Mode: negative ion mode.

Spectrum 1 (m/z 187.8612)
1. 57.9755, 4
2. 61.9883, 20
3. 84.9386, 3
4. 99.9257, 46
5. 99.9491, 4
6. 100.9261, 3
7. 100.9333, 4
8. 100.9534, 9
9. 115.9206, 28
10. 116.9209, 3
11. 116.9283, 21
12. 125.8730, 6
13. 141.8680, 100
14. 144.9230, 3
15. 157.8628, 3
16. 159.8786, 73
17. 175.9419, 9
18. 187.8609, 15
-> Reads as inorganic or metal-containing ion. Confidence 0.80. The spectrum may be mixed. It comes off at 1090 s. Energy setting: 30.

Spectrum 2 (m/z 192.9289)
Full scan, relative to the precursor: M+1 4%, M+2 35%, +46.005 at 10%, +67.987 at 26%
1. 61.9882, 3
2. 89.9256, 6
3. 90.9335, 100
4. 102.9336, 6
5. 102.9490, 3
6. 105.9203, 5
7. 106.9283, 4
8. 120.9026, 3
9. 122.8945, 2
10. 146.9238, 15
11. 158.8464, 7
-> Reads as inorganic or metal-containing ion. Confidence 0.80. It comes off at 1089 s. Energy setting: 30.

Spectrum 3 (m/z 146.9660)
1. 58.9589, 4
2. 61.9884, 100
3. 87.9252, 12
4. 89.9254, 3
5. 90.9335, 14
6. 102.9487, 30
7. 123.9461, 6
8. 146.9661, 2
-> Reads as inorganic or metal-containing ion. Confidence 0.80. It comes off at 1090 s. Energy setting: 30.

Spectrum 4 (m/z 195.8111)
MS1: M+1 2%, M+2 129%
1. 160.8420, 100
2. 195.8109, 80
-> Reads as inorganic or metal-containing ion. Confidence 0.80. It comes off at 1088 s. Energy setting: 30.

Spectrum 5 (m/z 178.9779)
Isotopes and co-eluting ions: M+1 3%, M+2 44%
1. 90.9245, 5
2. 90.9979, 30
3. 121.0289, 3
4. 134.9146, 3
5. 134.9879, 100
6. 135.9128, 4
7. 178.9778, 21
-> Reads as inorganic or metal-containing ion. A better scan would help confirm this. Confidence 0.78. It comes off at 1091 s. Energy setting: 30.

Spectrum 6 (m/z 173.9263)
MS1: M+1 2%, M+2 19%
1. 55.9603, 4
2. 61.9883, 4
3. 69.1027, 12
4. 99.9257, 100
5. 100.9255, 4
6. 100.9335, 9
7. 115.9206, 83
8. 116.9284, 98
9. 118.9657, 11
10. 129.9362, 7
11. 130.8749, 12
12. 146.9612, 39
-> Reads as inorganic or metal-containing ion. Confidence 0.80. It comes off at 1093 s. Energy setting: 30.

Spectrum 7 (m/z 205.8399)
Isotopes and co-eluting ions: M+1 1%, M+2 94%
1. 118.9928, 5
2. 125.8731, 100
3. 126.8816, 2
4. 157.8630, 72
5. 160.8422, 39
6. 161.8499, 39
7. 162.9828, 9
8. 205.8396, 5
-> Reads as inorganic or metal-containing ion. Confidence 0.80. It comes off at 1088 s. Energy setting: 30.

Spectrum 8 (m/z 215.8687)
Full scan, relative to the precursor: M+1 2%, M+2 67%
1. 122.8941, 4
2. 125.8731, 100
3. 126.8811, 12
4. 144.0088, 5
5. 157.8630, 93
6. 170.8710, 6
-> Reads as inorganic or metal-containing ion. Confidence 0.80. It comes off at 1089 s. Energy setting: 30.

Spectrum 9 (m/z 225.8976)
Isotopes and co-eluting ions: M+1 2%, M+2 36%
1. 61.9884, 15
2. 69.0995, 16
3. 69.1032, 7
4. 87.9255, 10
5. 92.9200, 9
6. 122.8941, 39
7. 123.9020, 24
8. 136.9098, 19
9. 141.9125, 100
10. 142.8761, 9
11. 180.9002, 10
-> Reads as inorganic or metal-containing ion. Confidence 0.80. It comes off at 1093 s. Energy setting: 30.

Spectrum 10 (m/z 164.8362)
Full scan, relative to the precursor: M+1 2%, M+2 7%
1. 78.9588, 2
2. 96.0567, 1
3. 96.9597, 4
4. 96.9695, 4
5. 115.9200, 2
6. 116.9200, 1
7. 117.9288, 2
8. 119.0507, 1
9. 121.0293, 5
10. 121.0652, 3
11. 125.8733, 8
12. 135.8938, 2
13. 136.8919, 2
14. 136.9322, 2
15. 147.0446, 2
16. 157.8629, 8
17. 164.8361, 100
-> Reads as inorganic or metal-containing ion. Confidence 0.80. It comes off at 1089 s. Energy setting: 30.

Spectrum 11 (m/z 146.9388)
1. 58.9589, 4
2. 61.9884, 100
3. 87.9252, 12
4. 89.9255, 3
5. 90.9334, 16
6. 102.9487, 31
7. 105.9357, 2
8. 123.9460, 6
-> Reads as inorganic or metal-containing ion. Confidence 0.80. The spectrum may be mixed. It comes off at 1089 s. Energy setting: 30.

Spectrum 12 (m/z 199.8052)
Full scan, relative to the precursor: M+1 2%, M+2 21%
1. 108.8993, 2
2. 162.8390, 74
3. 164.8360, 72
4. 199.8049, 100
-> Reads as inorganic or metal-containing ion. A better scan would help confirm this. Confidence 0.78. It comes off at 1088 s. Energy setting: 30.

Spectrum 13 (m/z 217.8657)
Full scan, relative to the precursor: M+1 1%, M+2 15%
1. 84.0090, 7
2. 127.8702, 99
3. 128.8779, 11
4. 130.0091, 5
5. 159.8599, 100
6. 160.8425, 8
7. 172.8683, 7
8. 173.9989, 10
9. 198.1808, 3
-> Reads as inorganic or metal-containing ion. Confidence 0.80. It comes off at 1089 s. Energy setting: 30.

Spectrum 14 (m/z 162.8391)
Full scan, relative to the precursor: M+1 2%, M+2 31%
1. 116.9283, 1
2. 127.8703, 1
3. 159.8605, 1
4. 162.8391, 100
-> Reads as inorganic or metal-containing ion. Confidence 0.80. It comes off at 1088 s. Energy setting: 30.

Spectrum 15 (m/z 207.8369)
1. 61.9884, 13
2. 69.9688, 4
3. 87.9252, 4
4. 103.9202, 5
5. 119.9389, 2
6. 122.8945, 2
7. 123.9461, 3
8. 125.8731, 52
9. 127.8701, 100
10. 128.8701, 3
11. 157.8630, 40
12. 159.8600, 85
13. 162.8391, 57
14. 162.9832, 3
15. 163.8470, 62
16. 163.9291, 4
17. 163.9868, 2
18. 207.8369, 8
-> Reads as inorganic or metal-containing ion. Confidence 0.80. It comes off at 1089 s. Energy setting: 30.

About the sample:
Acquired on: Thermo Scientific Q Exactive Plus
